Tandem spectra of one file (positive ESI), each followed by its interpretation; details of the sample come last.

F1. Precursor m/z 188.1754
high, > 25 %: 100.0753 [C5H10NO+ (C4H12N2 lost)], 84.0804 [C5H10N+ (C4H12N2O lost)]. mid, 5–25 %: 102.0920, 112.1125 [C7H14N+ (C2H8N2O lost)], 118.9206, 130.0899, 144.1372 [C8H18NO+ (CH4N2 lost)], 171.1496, 101.0834, 144.1711, 102.9371, 114.0974, 96.0793, 131.1161. low, ≤ 5 %: 170.1175, 142.0853, 172.0642.
Assignment: C9H22N3O+; most likely C9H21N3O as [M+H]+. No structure assigned. A better scan would help confirm this. (p = 0.88). RT 15 s.
Ranked candidates for C9H21N3O [M+H]+: N1-Acetylspermidine, CC(=O)NCCCNCCCCN: 27% | N8-Acetylspermidine, CC(=O)NCCCCNCCCN: 5% | something else: 68%

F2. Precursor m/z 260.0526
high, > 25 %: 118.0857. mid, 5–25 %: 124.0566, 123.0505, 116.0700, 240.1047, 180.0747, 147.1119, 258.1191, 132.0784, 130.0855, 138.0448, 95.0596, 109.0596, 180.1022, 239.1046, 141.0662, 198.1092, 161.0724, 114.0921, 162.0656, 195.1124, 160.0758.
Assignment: Fragments with one fitting formula: 118.0857 C5H12NO2+, 116.0700 C5H10NO2+, 95.0596 C5H7N2+. No confident formula. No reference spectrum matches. RT 16 s.

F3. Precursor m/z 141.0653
high, > 25 %: 95.0602 [C5H7N2+ (CH2O2 lost)], 81.0454 [C4H5N2+ (C2H4O2 lost)]. mid, 5–25 %: 123.0560, 93.0438 [C5H5N2+ (CH4O2 lost)], 121.0387, 82.0508, 96.0648. low, ≤ 5 %: 122.0407, 124.0604, 97.0829, 95.1131, 94.0436, 82.0712.
Assignment: C6H9N2O2+; most likely C6H8N2O2 as [M+H]+. No structure assigned. A better scan would help confirm this. (p = 0.92). RT 17 s.
Ranked candidates for C6H8N2O2 [M+H]+: imidazole propionate, O=C(O)CCc1c[nH]cn1: 32% | 1-hydroxy-3-(1H-imidazol-4-yl)propan-2-one, O=C(CO)Cc1c[nH]cn1: 3% | something else: 65%

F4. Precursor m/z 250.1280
high, > 25 %: 186.1119 [C9H16NO3+ (CH2O2 + H2O lost)], 121.0528, 137.0466 [C7H7NO2+•], 168.1017 [C9H14NO2+ (CH6O4 lost)]. mid, 5–25 %: 214.1081, 132.1010 [C6H14NO2+ (C4H6O4 lost)], 186.0211, 187.1163, 138.0554, 140.0161, 144.0627, 100.0211, 131.0579, 112.0218, 116.0697 [C5H10NO2+ (C5H10O4 lost)], 86.0973, 150.0915 [C9H12NO+ (CH8O5 lost)], 158.0281, 188.0577, 153.0417, 126.0897, 114.0924.
Assignment: C10H20NO6+; most likely C10H19NO6 as [M+H]+. No structure assigned. (p = 0.73). RT 21 s.

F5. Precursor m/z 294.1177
high, > 25 %: 138.0542 [C7H8NO2+ (C4H12O6 lost)], 230.1382, 144.0652 [C6H10NO3+ (C5H10O5 lost)]. mid, 5–25 %: 126.0546 [C6H8NO2+ (C5H12O6 lost)], 212.1271, 96.0453, 258.1346, 109.0270 [C6H5O2+ (C5H15NO6 lost)], 139.0585, 98.0605 [C5H8NO+ (C6H12O7 lost)], 97.0292, 231.1430, 275.1393. low, ≤ 5 %: 276.1419, 145.0704, 161.0681, 127.0397, 127.0560, 164.1069, 107.0496, 97.0512, 210.1131.
Assignment: Likely N-Acetylmuramic Acid, CC(=O)NC1C(O)OC(CO)C(O)C1OC(C)C(=O)O or a close isomer (C11H19NO8, [M+H]+). (p = 0.71). RT 22 s.
Ranked candidates for C11H19NO8 [M+H]+: N-Acetylmuramic acid, CC(=O)NC(C=O)C(OC(C)C(=O)O)C(O)C(O)CO: 60% | something else: 40%

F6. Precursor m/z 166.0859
high, > 25 %: 103.0540 [C8H7+ (CH5NO2 lost)], 120.0803 [C8H10N+ (CH2O2 lost)]. mid, 5–25 %: 104.0572, 121.0833, 91.0542 [C7H7+ (C2H5NO2 lost)]. low, ≤ 5 %: 93.0698 [C7H9+ (C2H3NO2 lost)], 118.0648, 119.0723, 77.0390, 102.0463.
Assignment: Tentatively Phenylalanine, NC(Cc1ccccc1)C(=O)O (C9H11NO2, [M+H]+). (p = 0.67). RT 28 s.
Ranked candidates for C9H11NO2 [M+H]+: Phenylalanine, NC(Cc1ccccc1)C(=O)O: 67% | something else: 33%

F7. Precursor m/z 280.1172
high, > 25 %: 120.0802 [C8H10N+ (C6H8O5 lost)], 107.0481 [C7H7O+ (C7H11NO4 lost)]. mid, 5–25 %: 234.1146, 130.0640 [C9H8N+ (C5H10O5 lost)], 132.0814, 103.0545 [C8H7+ (C6H11NO5 lost)], 121.0867, 147.0644 [C6H11O4+ (C8H7NO lost)], 131.0592, 156.0807 [C11H10N+ (C3H8O5 lost)], 217.0992, 146.0639, 188.0659, 190.0325, 145.0832, 136.0728, 192.0950, 163.0882, 105.0734, 112.0854, 172.0721, 170.0535.
Assignment: C14H18NO5+; most likely C14H17NO5 as [M+H]+. No structure assigned. (p = 0.77). RT 33 s.
Ranked candidates for C14H17NO5 [M+H]+: 5-[[(1S)-1-carboxy-2-phenylethyl]amino]-5-oxopentanoic acid, O=C(O)CCCC(=O)NC(Cc1ccccc1)C(=O)O: 21% | 2-[(3-ethoxy-3-oxopropanoyl)amino]-3-phenylpropanoic acid, CCOC(=O)CC(=O)NC(Cc1ccccc1)C(=O)O: 3% | something else: 76%

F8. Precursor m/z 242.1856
high, > 25 %: 225.1594 [C12H21N2O2+ (NH3 lost)], 197.1632 [C11H21N2O+ (CH3NO lost)], 141.1008 [C7H13N2O+ (C5H11NO lost)], 152.1418 [C10H18N+ (C2H6N2O2 lost)], 113.1075 [C6H13N2+ (C6H11NO2 lost)], 113.0328, 114.0645. mid, 5–25 %: 85.0417, 242.1849 [C12H24N3O2+ (precursor)], 169.0957 [C8H13N2O2+ (C4H11N lost)], 112.0751 [C6H10NO+ (C6H14N2O lost)], 198.1649, 114.1077, 170.0999, 86.0995, 114.0399, 91.0529 [C7H7+ (C5H17N3O2 lost)], 123.0994, 148.0915, 115.0673, 142.1064, 111.0983.
Assignment: C12H24N3O2+; most likely C12H23N3O2 as [M+H]+. No structure assigned. A better scan would help confirm this. (p = 0.80). RT 36 s.
Ranked candidates for C12H23N3O2 [M+H]+: 3-(4-aminobutyl)-6-(2-methylpropyl)piperazine-2,5-dione, CC(C)CC1NC(=O)C(CCCCN)NC1=O: 24% | 3-(4-aminobutyl)-6-[(2S)-butan-2-yl]piperazine-2,5-dione, CCC(C)C1NC(=O)C(CCCCN)NC1=O (in silico): 7% | something else: 69%

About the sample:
Sample origin: Mus musculus
Instrument: impact
Sample metadata: health: healthy; material: caecum tissue; extract: methanol-water (1:1); method: C18 RP-UHPLC, Bruker Maxis Impact, positive ESI
Project: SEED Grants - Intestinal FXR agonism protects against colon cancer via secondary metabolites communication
Keywords: SEED Grants, Mouse, GNPS, Metabolomics
Repository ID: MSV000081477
